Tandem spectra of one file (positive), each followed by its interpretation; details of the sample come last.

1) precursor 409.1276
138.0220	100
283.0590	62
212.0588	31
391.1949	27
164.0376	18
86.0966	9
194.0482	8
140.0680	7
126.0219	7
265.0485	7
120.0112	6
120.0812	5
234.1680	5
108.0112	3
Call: Fragments with one fitting formula: 120.0812 C8H10N+, 86.0966 C5H12N+. Ranked ion formulas (unconfirmed): C15H25N2O9S+ 0.45. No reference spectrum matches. Retention 112 s.

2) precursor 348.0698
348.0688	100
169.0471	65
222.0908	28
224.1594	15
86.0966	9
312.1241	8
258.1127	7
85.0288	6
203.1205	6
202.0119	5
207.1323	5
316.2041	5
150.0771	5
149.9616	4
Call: Composition C14H15NNaO8+; not identified further. Another ion of the same compound would help confirm this. Retention 114 s.

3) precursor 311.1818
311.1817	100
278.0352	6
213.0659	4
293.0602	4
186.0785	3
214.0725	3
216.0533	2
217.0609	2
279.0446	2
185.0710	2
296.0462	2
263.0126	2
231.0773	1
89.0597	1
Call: Fragments with one fitting formula: 89.0597 C4H9O2+. No confident formula. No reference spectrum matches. Retention 115 s.

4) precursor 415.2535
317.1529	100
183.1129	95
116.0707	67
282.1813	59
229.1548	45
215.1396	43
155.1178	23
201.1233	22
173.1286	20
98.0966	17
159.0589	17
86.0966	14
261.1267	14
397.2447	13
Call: Fragments with one fitting formula: 173.1286 C8H17N2O2+, 116.0707 C5H10NO2+, 98.0966 C6H12N+, 86.0966 C5H12N+. No confident formula. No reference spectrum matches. Retention 118 s.

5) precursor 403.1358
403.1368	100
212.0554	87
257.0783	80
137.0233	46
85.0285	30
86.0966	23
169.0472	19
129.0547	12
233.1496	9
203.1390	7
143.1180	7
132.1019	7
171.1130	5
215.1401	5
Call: Neutral losses: C6H10O4 to 257.0783. Fragments with one fitting formula: 171.1130 C8H15N2O2+, 143.1180 C7H15N2O+, 86.0966 C5H12N+, 85.0285 C4H5O2+. Ranked ion formulas (unconfirmed): C17H27N2O5S2+ 0.13. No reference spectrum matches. Retention 127 s.

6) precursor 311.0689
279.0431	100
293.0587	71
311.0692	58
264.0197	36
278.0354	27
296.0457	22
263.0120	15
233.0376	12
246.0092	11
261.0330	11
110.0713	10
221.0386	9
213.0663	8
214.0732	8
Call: Neutral losses: H2O to 293.0587, CH4O to 279.0431. Fragments with one fitting formula: 110.0713 C5H8N3+. Ranked ion formulas (unconfirmed): C13H15N2O5S+ 0.43. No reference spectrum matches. Retention 128 s.

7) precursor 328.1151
328.1152	100	C16H19NNaO5+ precursor
126.1277	18	C8H16N+
229.1546	18
310.1046	16	C16H17NNaO4+ (loss of H2O)
98.0964	15	C6H12N+
116.0706	14	C5H10NO2+
211.1807	14
89.0599	14	C4H9O2+
183.1489	13
86.0966	12	C5H12N+
140.1435	8
173.0921	8
169.1336	7
211.1455	6
Call: C16H19NNaO5+; most likely C16H19NO5 as [M+Na]+. No structure assigned. Another ion of the same compound would help confirm this. Estimated probability 0.89. Retention 130 s.

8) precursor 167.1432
109.1012	100	C8H13+ (loss of C3H6O)
123.1168	56	C9H15+ (loss of C2H4O)
84.9598	48
107.0856	32	C8H11+ (loss of C3H8O)
149.1326	22	C11H17+ (loss of H2O)
167.1431	17	C11H19O+ precursor
95.0856	14	C7H11+ (loss of C4H8O)
121.1012	13	C9H13+ (loss of C2H6O)
102.9703	10
93.0699	7	C7H9+ (loss of C4H10O)
111.0805	6	C7H11O+ (loss of C4H8)
83.0857	6	C6H11+ (loss of C5H8O)
125.1325	6	C9H17+ (loss of C2H2O)
81.0701	5	C6H9+ (loss of C5H10O)
Call: C11H19O+; most likely C11H18O as [M+H]+. No structure assigned. Estimated probability 0.74. Retention 133 s.
Chance of each structure for C11H18O [M+H]+: 2,6,6-Trimethyl-1-cyclohexene-1-acetaldehyde, CC1=C(CC=O)C(C)(C)CCC1 39% | 3-(2,2,3-trimethylcyclopent-3-en-1-yl)propanal, CC1=CCC(CCC=O)C1(C)C 6% | 1-[(1R,2S)-1,2,4-trimethylcyclohex-3-en-1-yl]ethanone, CC(=O)C1(C)CCC(C)=CC1C 5% | 2-(3,5,5-trimethylcyclohex-2-en-1-yl)acetaldehyde, CC1=CC(CC=O)CC(C)(C)C1 4% | CC(C)=CC1C(CC=O)C1(C)C 4% | something else 42%

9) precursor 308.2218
308.2216	100	C18H30NO3+ precursor
290.2111	52	C18H28NO2+ (loss of H2O)
290.1748	42
140.0707	18	C7H10NO2+
162.0911	14	C10H12NO+
272.2017	14	C18H26NO+ (loss of 2 H2O)
216.1374	13
123.0799	12	C8H11O+
158.0815	10	C7H12NO3+
108.0808	9	C7H10N+
290.1241	9
93.0700	8	C7H9+
150.0913	8	C9H12NO+
198.1275	8
Call: C18H30NO3+; most likely C18H29NO3 as [M+H]+. No structure assigned. Estimated probability 0.84. Retention 134 s.
Chance of each structure for C18H29NO3 [M+H]+: 12-(4-hydroxyanilino)dodecanoic acid, O=C(O)CCCCCCCCCCCNc1ccc(O)cc1 7% | Viriditin, CCCCC(O)C=C(C)C=CC=CC(=O)N1CCCC1CO 3% | something else 90%

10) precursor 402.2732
103.0754	100	C5H11O2+
89.0598	75
133.0861	58
147.1015	37	C7H15O3+
385.2445	34	C21H34N2NaO3+ (loss of NH3)
86.0965	27	C5H12N+
157.1339	23	C8H17N2O+
185.1286	22	C9H17N2O2+
186.1324	21
254.0532	18
256.0597	18
158.1369	17
177.1124	16
217.1552	16	C10H21N2O3+
Call: Tentative composition C21H37N3NaO3+. Estimated probability 0.59. Retention 139 s.

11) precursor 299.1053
170.0635	100	C8H12NOS+
257.0956	65	C11H17N2O3S+ (loss of C2H2O)
122.0270	63	C3H8NO2S+
136.0757	39	C8H10NO+
164.0377	33	C5H10NO3S+
212.0741	31	C10H14NO2S+ (loss of C3H5NO2)
240.0691	30	C11H14NO3S+ (loss of C2H5NO)
130.0499	24	C5H8NO3+
211.0902	21	C10H15N2OS+ (loss of C3H4O3)
194.0632	20	C10H12NOS+
299.1050	19	C13H19N2O4S+ precursor
267.1451	18
168.0477	16	C8H10NOS+
239.0846	15	C11H15N2O2S+ (loss of C2H4O2)
Call: Tentative composition C13H19N2O4S+. Estimated probability 0.59. Retention 144 s.

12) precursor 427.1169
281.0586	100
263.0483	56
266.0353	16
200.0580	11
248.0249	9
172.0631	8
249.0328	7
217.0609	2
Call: Neutral losses: C6H10O4 to 281.0586. Ranked ion formulas (unconfirmed): C18H23N2O8S+ 0.56. Top candidate: [M+H]+ of C18H22N2O8S. Assuming C18H23N2O8S+: main product ions: 281.0586 C12H13N2O4S+, 263.0483 C12H11N2O3S+, 249.0328 C11H9N2O3S+. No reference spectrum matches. Retention 144 s.

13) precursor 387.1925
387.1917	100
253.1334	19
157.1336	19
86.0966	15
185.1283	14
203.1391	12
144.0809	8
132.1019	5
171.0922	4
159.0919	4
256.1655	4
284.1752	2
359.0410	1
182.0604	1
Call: Fragments with one fitting formula: 171.0922 C11H11N2+, 159.0919 C10H11N2+, 157.1336 C8H17N2O+, 144.0809 C10H10N+, 86.0966 C5H12N+. Ranked ion formulas (unconfirmed): C21H27N2O5+ 0.38. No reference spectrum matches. Retention 147 s.

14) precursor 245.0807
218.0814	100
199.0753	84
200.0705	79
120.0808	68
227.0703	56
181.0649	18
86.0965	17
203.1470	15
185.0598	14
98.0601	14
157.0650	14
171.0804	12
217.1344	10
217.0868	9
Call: Neutral losses: H2O to 227.0703, CH2O2 to 199.0753, C2H4O2 to 185.0598, CH2O2 + H2O to 181.0649. Fragments with one fitting formula: 86.0965 C5H12N+. No confident formula. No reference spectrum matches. Retention 148 s.

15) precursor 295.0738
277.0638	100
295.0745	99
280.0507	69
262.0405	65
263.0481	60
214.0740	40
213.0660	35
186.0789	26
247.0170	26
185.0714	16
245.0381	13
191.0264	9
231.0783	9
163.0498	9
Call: Neutral losses: H2O to 277.0638, CH4O to 263.0481. Ranked ion formulas (unconfirmed): C13H15N2O4S+ 0.40. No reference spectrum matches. Retention 150 s.

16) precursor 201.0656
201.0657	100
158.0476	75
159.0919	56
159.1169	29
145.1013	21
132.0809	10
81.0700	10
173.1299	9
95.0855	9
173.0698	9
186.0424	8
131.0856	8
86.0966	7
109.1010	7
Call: C11H9N2O2+; most likely C11H8N2O2 as [M+H]+. No structure assigned. Retention 152 s.

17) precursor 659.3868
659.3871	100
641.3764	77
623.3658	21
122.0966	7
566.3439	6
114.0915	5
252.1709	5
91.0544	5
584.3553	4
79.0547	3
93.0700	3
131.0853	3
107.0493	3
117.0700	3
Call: Neutral losses: H2O to 641.3764, 2 H2O to 623.3658. Fragments with one fitting formula: 122.0966 C8H12N+, 114.0915 C6H12NO+, 91.0544 C7H7+. Ranked ion formulas (unconfirmed): C31H55N4O11+ 0.30. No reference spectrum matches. Retention 156 s.

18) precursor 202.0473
202.0475	100	C9H9NNaO3+ precursor
141.0550	100
184.1334	40
121.1014	15
160.1203	10
139.1119	9
146.1050	8
138.1277	7
156.1383	6
132.0890	6
149.0962	5
93.0701	5	C7H9+
100.1122	5
97.1011	4
Call: C9H9NNaO3+; most likely C9H9NO3 as [M+Na]+. No structure assigned. Another ion of the same compound would help confirm this. Estimated probability 0.78. Retention 158 s.

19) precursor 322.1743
179.1181	100	C10H15N2O+
322.1753	84	C16H24N3O4+ precursor
207.1131	62	C11H15N2O2+
151.1232	13	C9H15N2+
124.1122	5	C8H14N+
95.0604	4	C5H7N2+
137.0710	4
178.1590	4
250.0789	3
76.0398	2
165.0658	2
116.0707	2
Call: C16H24N3O4+; most likely C16H23N3O4 as [M+H]+. No structure assigned. Estimated probability 0.77. Retention 161 s.

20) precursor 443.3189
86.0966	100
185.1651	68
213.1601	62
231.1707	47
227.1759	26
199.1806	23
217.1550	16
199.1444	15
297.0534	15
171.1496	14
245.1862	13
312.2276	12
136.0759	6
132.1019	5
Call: Fragments with one fitting formula: 171.1496 C9H19N2O+, 136.0759 C8H10NO+, 86.0966 C5H12N+. No confident formula. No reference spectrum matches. Retention 162 s.

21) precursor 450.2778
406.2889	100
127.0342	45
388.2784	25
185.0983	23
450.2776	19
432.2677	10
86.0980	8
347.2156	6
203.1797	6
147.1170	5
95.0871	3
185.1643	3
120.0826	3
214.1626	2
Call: Neutral losses: H2O to 432.2677, CO2 to 406.2889. No confident formula. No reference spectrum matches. Retention 163 s.

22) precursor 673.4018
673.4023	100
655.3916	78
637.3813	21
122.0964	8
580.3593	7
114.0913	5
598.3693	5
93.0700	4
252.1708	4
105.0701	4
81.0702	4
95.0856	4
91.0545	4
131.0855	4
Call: Neutral losses: H2O to 655.3916, 2 H2O to 637.3813. Fragments with one fitting formula: 122.0964 C8H12N+, 105.0701 C8H9+, 93.0700 C7H9+, 81.0702 C6H9+. Ranked ion formulas (unconfirmed): C32H57N4O11+ 0.27. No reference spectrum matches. Retention 164 s.

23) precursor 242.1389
242.1387	100	C12H20NO4+ precursor
151.0391	98
168.0657	92	C8H10NO3+ (loss of C4H10O)
123.0441	86	C7H7O2+
169.0497	72	C8H9O4+ (loss of C4H11N)
97.0649	70	C6H9O+
79.0545	56	C6H7+
150.0552	46
141.0547	41	C7H9O3+
125.0598	33	C7H9O2+
95.0492	26	C6H7O+
122.0601	23	C7H8NO+
186.0764	19	C8H12NO4+ (loss of C4H8)
225.1125	16	C12H17O4+ (loss of NH3)
Call: Composition C12H20NO4+; not identified further. Estimated probability 0.99. Retention 169 s.

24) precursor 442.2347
136.0758	100	C8H10NO+
120.0809	50	C8H10N+
283.1439	41	C17H19N2O2+
249.1597	26	C14H21N2O2+
86.0966	19	C5H12N+
311.1386	8	C18H19N2O3+
277.1541	8	C15H21N2O3+
295.1653	7	C15H23N2O4+
166.0865	3
119.0492	2
Call: C24H32N3O5+; most likely C24H31N3O5 as [M+H]+. No structure assigned. Estimated probability 0.98. Retention 170 s.
Chance of each structure for C24H31N3O5 [M+H]+: Tyr-Phe-Leu, CC(C)CC(NC(=O)C(Cc1ccccc1)NC(=O)C(N)Cc1ccc(O)cc1)C(=O)O 9% | Phe-Tyr-Leu, CC(C)CC(NC(=O)C(Cc1ccc(O)cc1)NC(=O)C(N)Cc1ccccc1)C(=O)O 8% | Phe-Tyr-Ile, CCC(C)C(NC(=O)C(Cc1ccc(O)cc1)NC(=O)C(N)Cc1ccccc1)C(=O)O 6% | Tyr-Phe-Ile, CCC(C)C(NC(=O)C(Cc1ccccc1)NC(=O)C(N)Cc1ccc(O)cc1)C(=O)O 4% | something else 73%

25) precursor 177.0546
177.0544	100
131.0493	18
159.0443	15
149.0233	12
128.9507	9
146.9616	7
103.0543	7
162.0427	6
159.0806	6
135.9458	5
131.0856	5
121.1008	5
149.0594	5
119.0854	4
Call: C10H9O3+; most likely C10H8O3 as [M+H]+. No structure assigned. Retention 171 s.

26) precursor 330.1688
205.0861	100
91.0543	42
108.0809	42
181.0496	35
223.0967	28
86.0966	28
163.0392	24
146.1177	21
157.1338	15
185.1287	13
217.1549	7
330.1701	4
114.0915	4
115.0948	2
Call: Fragments with one fitting formula: 157.1338 C8H17N2O+, 146.1177 C7H16NO2+, 108.0809 C7H10N+, 91.0543 C7H7+, 86.0966 C5H12N+. Ranked ion formulas (unconfirmed): C19H24NO4+ 0.25. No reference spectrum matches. Retention 174 s.

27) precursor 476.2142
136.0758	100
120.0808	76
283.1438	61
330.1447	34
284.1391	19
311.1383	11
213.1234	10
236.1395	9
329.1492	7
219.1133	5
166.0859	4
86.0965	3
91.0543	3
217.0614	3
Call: Fragments with one fitting formula: 136.0758 C8H10NO+, 120.0808 C8H10N+. No confident formula. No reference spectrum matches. Retention 177 s.

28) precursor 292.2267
292.2267	100	C18H30NO2+ precursor
91.0543	39	C7H7+
200.1645	24	C11H22NO2+ (loss of C7H8)
Call: C18H30NO2+; most likely C18H30NO2 as [M]+. No structure assigned. Estimated probability 0.86. Retention 178 s.
Chance of each structure: C[N+](C)(CCCCCCCCC(=O)O)Cc1ccccc1 as [M]+ (in silico) 16% | 11-(benzylamino)undecanoic acid, O=C(O)CCCCCCCCCCNCc1ccccc1 as [M+H]+ 4% | something else 80%

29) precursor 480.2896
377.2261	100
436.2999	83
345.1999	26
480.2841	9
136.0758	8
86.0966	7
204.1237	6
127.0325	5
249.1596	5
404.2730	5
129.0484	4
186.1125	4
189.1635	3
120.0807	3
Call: Neutral losses: CO2 to 436.2999. Fragments with one fitting formula: 136.0758 C8H10NO+, 86.0966 C5H12N+. Ranked ion formulas (unconfirmed): C25H42N3O4S+ 0.30. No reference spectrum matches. Retention 179 s.

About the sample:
Source: Amycolatopsis
Instrument: Q-Exactive
Study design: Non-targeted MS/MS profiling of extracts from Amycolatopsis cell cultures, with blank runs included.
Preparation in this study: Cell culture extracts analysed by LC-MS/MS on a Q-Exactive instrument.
Material: cell culture extract
Method: Q-Exactive LC-MS/MS
Data set: Amycolatopsis Extracts
MassIVE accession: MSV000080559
